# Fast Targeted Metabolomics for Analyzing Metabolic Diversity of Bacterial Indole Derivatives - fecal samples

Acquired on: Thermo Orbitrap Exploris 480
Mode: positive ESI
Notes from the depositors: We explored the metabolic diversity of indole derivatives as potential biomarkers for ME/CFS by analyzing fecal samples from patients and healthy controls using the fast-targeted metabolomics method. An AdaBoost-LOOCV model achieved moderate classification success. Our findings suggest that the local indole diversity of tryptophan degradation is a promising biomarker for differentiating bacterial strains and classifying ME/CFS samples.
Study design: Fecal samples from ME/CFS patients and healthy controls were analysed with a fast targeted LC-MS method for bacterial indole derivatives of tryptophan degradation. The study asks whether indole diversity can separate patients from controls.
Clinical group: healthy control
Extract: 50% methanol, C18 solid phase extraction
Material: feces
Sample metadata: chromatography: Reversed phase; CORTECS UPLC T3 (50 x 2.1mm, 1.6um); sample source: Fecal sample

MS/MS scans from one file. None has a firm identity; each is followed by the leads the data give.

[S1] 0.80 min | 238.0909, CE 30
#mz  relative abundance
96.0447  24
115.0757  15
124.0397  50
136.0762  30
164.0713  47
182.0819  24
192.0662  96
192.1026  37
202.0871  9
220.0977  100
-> Tentative composition C11H13N2O4+. What was isolated is the M+1 isotope of that ion.

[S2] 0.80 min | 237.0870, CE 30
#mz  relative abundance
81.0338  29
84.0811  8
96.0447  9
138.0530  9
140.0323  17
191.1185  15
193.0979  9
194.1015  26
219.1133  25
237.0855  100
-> Tentative composition C11H13N2O4+. This scan alone may not settle the call.

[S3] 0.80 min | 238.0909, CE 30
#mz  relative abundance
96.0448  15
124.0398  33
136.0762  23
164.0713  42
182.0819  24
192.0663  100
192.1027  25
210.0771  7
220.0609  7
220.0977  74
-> Tentative composition C11H13N2O4+. What was isolated is the M+1 isotope of that ion.

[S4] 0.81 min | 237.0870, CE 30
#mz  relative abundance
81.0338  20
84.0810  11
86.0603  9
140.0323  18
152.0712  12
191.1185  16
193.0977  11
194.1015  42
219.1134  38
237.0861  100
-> Tentative composition C11H13N2O4+. This scan alone may not settle the call.

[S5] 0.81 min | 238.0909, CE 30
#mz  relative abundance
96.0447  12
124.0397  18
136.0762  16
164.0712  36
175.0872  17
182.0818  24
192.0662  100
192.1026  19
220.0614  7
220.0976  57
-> Tentative composition C11H13N2O4+. What was isolated is the M+1 isotope of that ion.

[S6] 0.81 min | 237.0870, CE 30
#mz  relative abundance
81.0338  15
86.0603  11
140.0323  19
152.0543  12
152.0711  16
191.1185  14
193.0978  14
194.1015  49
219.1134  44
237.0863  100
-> Tentative composition C11H13N2O4+. This scan alone may not settle the call.

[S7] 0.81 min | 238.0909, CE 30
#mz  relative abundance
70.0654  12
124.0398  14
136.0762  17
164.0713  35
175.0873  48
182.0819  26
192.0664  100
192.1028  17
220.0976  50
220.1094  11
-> Tentative composition C11H13N2O4+. What was isolated is the M+1 isotope of that ion.

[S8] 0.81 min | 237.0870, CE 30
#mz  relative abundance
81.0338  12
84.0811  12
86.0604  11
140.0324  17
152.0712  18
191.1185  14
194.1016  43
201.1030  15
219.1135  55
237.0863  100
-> Tentative composition C11H13N2O4+. This scan alone may not settle the call.
